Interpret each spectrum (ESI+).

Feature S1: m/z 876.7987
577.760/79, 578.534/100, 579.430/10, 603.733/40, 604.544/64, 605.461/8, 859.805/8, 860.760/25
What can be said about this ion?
Tentative composition C55H106NO6+. tR 1675 s.

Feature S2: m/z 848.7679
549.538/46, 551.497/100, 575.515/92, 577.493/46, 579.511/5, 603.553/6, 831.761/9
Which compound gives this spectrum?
Ion formula C53H102NO6+; adduct and structure open. This scan alone may not settle the call. Much of the strong signal is not assigned to this ion. tR 1666 s.

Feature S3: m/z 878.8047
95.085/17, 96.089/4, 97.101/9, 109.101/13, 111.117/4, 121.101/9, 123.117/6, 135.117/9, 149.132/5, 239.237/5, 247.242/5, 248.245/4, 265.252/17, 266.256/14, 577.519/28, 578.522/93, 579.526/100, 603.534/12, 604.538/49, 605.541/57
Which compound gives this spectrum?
Ion formula C55H106NO6+; adduct and structure open. The selected precursor is its M+2 isotope peak. tR 1678 s.

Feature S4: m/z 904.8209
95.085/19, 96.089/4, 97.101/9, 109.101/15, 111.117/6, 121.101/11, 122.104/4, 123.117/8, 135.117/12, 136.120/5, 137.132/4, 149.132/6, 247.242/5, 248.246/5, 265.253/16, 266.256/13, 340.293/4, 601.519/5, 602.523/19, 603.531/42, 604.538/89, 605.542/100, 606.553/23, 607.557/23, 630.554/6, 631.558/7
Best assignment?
Tentative composition C57H108NO6+. The selected precursor is its M+2 isotope peak. tR 1682 s.

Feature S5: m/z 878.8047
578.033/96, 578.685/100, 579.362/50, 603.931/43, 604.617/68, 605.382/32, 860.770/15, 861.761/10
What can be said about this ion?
Tentative composition C55H106NO6+. The selected precursor is its M+2 isotope peak. tR 1678 s.

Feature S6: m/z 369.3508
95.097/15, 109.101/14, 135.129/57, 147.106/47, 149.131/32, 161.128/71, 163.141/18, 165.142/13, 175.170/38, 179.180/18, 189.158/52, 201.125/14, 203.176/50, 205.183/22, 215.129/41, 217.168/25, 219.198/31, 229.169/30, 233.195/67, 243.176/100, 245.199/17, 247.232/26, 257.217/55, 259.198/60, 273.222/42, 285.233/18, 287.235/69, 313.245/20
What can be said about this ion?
Tentative composition C27H45+. This scan alone may not settle the call. Much of the strong signal is not assigned to this ion. tR 1667 s.

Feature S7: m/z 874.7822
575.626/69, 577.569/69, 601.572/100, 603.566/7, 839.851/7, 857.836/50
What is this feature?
Tentative composition C55H104NO6+. This scan alone may not settle the call. tR 1656 s.

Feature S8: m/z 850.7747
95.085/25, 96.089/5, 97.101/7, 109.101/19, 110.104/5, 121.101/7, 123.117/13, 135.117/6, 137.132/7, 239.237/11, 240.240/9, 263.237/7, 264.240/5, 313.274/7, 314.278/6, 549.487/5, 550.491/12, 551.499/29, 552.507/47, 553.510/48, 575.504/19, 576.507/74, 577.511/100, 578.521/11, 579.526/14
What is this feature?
Ion formula C53H102NO6+; adduct and structure open. The selected precursor is its M+2 isotope peak. tR 1660 s.

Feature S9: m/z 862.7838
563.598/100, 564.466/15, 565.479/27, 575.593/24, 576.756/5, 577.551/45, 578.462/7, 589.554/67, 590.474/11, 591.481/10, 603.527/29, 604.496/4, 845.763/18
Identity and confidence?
Tentative composition C54H104NO6+. tR 1663 s.

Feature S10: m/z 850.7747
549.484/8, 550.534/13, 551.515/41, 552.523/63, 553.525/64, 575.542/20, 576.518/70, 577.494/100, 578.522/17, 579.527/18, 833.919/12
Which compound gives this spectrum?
Ion formula C53H102NO6+; adduct and structure open. The selected precursor is its M+2 isotope peak. tR 1660 s.

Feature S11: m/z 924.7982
313.316/5, 577.580/100, 579.560/6, 603.598/27, 605.567/46 [C43H73O+], 623.560/14 [C39H75O5+], 625.544/22 [C41H71NO3+•], 627.571/6 [C42H75O3+], 651.568/15, 889.858/4, 907.867/63
Which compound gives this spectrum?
Tentative composition C59H106NO6+. Likely class: Glycerolipids. tR 1658 s.

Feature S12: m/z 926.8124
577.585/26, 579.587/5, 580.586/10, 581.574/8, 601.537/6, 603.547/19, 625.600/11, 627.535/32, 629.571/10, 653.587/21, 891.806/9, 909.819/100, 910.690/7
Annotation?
Ion formula C59H108NO6+; adduct and structure open. This scan alone may not settle the call. tR 1663 s.

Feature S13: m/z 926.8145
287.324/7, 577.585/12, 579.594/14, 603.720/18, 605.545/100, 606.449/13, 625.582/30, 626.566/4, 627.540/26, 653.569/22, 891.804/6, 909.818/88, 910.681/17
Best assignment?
Ion formula C59H108NO6+; adduct and structure open. tR 1673 s.

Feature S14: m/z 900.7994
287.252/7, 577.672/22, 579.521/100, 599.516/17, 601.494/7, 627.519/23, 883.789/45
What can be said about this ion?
Ion formula C57H106NO6+; adduct and structure open. This scan alone may not settle the call. tR 1675 s.

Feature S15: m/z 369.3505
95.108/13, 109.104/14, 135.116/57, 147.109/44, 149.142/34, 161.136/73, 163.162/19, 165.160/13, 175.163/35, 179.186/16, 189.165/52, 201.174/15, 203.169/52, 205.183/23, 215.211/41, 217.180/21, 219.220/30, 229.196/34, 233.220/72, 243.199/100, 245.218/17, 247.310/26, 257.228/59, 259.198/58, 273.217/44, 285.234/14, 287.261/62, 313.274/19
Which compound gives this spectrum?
Tentative composition C27H45+. This scan alone may not settle the call. Much of the strong signal is not assigned to this ion. tR 1678 s.

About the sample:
Organism or sample type: Homo sapiens
Study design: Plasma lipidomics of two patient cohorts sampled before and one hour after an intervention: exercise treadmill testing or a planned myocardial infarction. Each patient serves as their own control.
Material: plasma
Method: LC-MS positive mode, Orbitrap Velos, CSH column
Extract: modified Folch chloroform/methanol
Dataset: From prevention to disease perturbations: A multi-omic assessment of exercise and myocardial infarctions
